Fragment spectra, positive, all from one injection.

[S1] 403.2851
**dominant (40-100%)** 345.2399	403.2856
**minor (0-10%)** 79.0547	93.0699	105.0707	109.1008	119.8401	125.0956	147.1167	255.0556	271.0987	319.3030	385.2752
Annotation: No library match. No formula scored well. Low-mass fragments fit 147.1167 C11H15+, 93.0699 C7H9+, 79.0547 C6H7+. Elutes at 304 s.

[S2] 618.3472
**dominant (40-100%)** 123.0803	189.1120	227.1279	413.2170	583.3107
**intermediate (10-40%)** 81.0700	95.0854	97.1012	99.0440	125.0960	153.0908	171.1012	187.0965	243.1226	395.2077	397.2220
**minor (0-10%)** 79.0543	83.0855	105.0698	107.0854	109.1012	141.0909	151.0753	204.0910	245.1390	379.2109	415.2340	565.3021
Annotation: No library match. Formula candidates: C30H52NO12+ (score 0.56, explains 100%). If C30H52NO12+: main product ions: 583.3107 C30H47O11+, 565.3021 C30H45O10+, 415.2340 C21H35O8+, 413.2170 C21H33O8+, 397.2220 C21H33O7+, 395.2077 C21H31O7+, 379.2109 C21H31O6+, 245.1390 C12H21O5+, 243.1226 C12H19O5+, 227.1279 C12H19O4+, 189.1120 C9H17O4+, 187.0965 C9H15O4+, 171.1012 C9H15O3+, 153.0908 C9H13O2+, 141.0909 C8H13O2+, 125.0960 C8H13O+, 123.0803 C8H11O+, 109.1012 C8H13+, 107.0854 C8H11+, 105.0698 C8H9+, 99.0440 C5H7O2+, 97.1012 C7H13+, 95.0854 C7H11+, 83.0855 C6H11+, 81.0700 C6H9+, 79.0543 C6H7+. Neutral losses: H2O + NH3 to 583.3107. Elutes at 306 s.

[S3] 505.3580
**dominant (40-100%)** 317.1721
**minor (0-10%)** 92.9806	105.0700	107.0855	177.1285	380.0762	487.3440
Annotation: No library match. No formula scored well. Low-mass fragments fit 107.0855 C8H11+, 105.0700 C8H9+. Elutes at 307 s.

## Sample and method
Organism listed for the study: Homo sapiens
Mass spectrometer: Q Exactive
Setting: house
Material: surface swab
Extract: ethanol
Project: Homechem LCMS data
MassIVE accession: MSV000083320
